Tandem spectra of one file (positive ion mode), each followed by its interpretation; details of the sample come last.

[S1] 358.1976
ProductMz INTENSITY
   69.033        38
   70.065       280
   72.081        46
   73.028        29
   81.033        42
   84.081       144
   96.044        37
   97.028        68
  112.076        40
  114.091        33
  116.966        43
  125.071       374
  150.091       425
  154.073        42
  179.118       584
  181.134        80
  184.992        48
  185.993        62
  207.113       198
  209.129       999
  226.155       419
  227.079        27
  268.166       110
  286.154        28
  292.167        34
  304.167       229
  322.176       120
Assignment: Ion formula probably C16H28N3O6+. This ion alone may not settle the call. RT = 1.3 min.
Assigned peaks: 70.065: C4H8N+; 72.081: C4H10N+; 81.033: C5H5O+; 84.081: C5H10N+; 97.028: C5H5O2+; 112.076: C6H10NO+; 125.071: C6H9N2O+; 150.091: C9H12NO+; 179.118: C10H15N2O+ loss of C6H13NO5; 181.134: C10H17N2O+ loss of C6H11NO5; 207.113: C11H15N2O2+ loss of C5H13NO4; 209.129: C11H17N2O2+ loss of C5H11NO4; 226.155: C11H20N3O2+ loss of C5H8O4; 268.166: C13H22N3O3+ loss of C3H6O3; 304.167: C16H22N3O3+ loss of 3 H2O; 322.176: C16H24N3O4+ loss of 2 H2O

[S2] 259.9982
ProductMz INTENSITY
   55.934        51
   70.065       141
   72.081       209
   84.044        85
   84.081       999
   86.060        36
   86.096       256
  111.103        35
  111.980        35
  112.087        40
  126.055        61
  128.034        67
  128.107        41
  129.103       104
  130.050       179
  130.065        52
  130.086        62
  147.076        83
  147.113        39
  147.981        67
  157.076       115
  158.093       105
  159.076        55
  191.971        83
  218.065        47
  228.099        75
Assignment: Small ions: 128.034 C5H6NO3+. RT = 1.3 min

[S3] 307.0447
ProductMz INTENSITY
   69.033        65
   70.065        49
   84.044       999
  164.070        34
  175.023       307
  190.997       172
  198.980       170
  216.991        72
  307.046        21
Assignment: Small ions: 84.044 C4H6NO+, 69.033 C4H5O+. Candidate ion formulas, none certain: C9H12ClN4O6+ 0.12. RT = 1.3 min

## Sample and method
Source: Burkholderia
Acquired on: Orbitrap ID-X
Extract: butanol
Medium: M20
Method: Orbitrap ID-X LC-MS/MS
Data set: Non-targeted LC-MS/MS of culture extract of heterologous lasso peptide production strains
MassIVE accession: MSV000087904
